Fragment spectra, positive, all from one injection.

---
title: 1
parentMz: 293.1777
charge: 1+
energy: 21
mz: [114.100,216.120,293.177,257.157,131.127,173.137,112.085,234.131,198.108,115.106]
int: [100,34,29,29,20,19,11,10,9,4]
Neutral losses: 2 H2O to 257.157, C6H10O5 to 131.127. Elutes at 67 s.

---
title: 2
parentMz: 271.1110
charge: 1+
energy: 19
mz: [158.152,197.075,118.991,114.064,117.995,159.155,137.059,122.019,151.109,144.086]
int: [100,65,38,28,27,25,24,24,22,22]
By mass alone: 137.059 C8H9O2+. Elutes at 80 s.

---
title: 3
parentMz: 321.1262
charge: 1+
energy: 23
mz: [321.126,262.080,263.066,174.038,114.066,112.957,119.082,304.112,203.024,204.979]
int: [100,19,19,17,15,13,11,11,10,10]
Unknown. Elutes at 79 s.

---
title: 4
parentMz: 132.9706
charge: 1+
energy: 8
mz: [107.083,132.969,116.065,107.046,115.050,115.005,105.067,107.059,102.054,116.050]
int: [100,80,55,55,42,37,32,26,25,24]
Not annotated. Elutes at 107 s.

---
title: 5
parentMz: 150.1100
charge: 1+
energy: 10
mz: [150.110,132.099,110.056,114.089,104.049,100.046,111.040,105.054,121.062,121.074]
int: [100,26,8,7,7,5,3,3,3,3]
Neutral losses: H2O to 132.099, 2 H2O to 114.089. Elutes at 75 s.

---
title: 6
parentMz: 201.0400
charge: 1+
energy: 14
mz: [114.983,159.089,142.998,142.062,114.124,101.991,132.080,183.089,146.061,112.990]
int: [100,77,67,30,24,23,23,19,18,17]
No annotation. Elutes at 91 s.

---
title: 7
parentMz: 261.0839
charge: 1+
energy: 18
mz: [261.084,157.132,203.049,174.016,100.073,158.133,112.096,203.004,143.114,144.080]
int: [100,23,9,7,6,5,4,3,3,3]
Not annotated. Elutes at 71 s.

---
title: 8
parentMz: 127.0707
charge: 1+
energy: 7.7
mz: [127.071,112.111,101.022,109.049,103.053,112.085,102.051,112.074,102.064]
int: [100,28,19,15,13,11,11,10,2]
Unassigned. Elutes at 72 s.

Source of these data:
Species: Homo sapiens
MS platform: Agilent 6550 QTOF
Sample metadata: method: RPLC positive mode; material: follicular fluid; clinical group: unexplained infertility; fertility status: UI; sample source: Follicular fluid
Study: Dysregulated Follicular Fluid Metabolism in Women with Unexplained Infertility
